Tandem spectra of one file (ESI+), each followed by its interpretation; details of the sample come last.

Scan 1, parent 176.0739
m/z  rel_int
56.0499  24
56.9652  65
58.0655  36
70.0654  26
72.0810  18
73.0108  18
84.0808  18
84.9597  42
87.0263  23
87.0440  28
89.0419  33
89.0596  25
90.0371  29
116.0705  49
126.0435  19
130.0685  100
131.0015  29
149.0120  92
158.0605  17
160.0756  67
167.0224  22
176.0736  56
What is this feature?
C7H14NO2S+; most likely C7H13NO2S as [M+H]+. No structure assigned. RT = 28 s.
Possible structures for C7H13NO2S [M+H]+ (probability): 2,5,5-trimethylthiazolidine-4-carboxylic acid, CC1NC(C(=O)O)C(C)(C)S1 (0.14); 2-propyl-1,3-thiazolidine-4-carboxylic acid, CCCC1NC(C(=O)O)CS1 (0.04); something else (0.82)
Peak assignments: 176.0736 C7H14NO2S+ (precursor); 130.0685 C6H12NS+; 116.0705 C5H10NO2+; 90.0371 C3H8NS+; 89.0419 C4H9S+; 87.0440 C4H7O2+; 87.0263 C4H7S+; 84.0808 C5H10N+; 73.0108 C3H5S+; 72.0810 C4H10N+; 70.0654 C4H8N+; 58.0655 C3H8N+; 56.0499 C3H6N+

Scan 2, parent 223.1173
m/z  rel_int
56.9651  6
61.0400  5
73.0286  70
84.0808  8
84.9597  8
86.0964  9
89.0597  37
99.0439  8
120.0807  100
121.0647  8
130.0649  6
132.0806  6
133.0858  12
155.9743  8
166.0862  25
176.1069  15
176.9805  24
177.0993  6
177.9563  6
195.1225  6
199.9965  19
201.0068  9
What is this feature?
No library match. No confident formula. Low-mass fragments fit 120.0807 C8H10N+, 89.0597 C4H9O2+, 86.0964 C5H12N+, 84.0808 C5H10N+, 73.0286 C3H5O2+. Often a marker: 120.0807 (phenylalanine immonium), 89.0597 (polyethylene glycol unit); isomers are possible. RT = 42 s

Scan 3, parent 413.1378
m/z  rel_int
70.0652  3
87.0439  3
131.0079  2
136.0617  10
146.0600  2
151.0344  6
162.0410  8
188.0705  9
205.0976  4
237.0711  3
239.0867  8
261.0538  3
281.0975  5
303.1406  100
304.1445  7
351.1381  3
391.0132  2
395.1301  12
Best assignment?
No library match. No confident formula. Low-mass fragments fit 162.0410 C6H4N5O+, 136.0617 C5H6N5+. RT = 55 s

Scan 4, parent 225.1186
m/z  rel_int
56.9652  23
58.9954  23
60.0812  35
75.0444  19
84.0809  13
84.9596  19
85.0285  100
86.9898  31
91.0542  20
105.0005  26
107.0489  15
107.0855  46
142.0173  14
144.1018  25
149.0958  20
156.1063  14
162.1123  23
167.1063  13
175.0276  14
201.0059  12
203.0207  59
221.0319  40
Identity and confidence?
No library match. No confident formula. Low-mass fragments fit 162.1123 C7H16NO3+, 149.0958 C10H13O+, 84.0809 C5H10N+, 60.0812 C3H10N+. RT = 73 s

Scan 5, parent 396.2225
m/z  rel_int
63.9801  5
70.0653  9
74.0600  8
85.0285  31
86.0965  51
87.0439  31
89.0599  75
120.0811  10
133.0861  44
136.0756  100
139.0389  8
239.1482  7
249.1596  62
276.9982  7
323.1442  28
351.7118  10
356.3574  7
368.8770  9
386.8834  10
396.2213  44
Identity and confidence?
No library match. No confident formula. Low-mass fragments fit 139.0389 C7H7O3+, 136.0756 C8H10NO+, 120.0811 C8H10N+, 89.0599 C4H9O2+, 87.0439 C4H7O2+, 86.0965 C5H12N+, 85.0285 C4H5O2+, 74.0600 C3H8NO+, 70.0653 C4H8N+. Often a marker: 136.0756 (tyrosine immonium), 89.0599 (polyethylene glycol unit), 86.0965 (leucine or isoleucine immonium); isomers are possible. RT = 88 s

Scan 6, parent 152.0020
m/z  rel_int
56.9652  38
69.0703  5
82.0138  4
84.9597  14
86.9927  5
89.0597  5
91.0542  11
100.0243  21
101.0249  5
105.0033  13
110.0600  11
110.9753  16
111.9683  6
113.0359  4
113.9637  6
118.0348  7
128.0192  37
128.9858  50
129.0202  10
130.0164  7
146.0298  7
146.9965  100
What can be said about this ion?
Likely metal adduct ion. RT = 89 s

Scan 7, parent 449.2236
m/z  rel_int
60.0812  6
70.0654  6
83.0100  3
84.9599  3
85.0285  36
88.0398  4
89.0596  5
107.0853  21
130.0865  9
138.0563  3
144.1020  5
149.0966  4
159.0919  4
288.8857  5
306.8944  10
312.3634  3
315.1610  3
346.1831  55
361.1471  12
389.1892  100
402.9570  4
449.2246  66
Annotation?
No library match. No confident formula. Low-mass fragments fit 130.0865 C6H12NO2+, 107.0853 C8H11+, 89.0596 C4H9O2+, 85.0285 C4H5O2+, 70.0654 C4H8N+, 60.0812 C3H10N+. Often a marker: 85.0285 (the acylcarnitine marker); isomers are possible. RT = 101 s

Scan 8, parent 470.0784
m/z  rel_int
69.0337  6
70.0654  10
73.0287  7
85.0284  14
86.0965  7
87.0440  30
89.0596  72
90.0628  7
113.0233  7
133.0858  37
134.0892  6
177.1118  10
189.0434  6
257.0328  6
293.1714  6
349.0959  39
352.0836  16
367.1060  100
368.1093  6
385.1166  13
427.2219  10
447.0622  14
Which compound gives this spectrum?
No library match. No confident formula. Low-mass fragments fit 113.0233 C5H5O3+, 89.0596 C4H9O2+, 87.0440 C4H7O2+, 86.0965 C5H12N+, 85.0284 C4H5O2+, 73.0287 C3H5O2+, 70.0654 C4H8N+, 69.0337 C4H5O+. Often a marker: 89.0596 (polyethylene glycol unit); isomers are possible. RT = 192 s

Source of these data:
Sample origin: Homo sapiens
Acquired on: Q Exactive
Study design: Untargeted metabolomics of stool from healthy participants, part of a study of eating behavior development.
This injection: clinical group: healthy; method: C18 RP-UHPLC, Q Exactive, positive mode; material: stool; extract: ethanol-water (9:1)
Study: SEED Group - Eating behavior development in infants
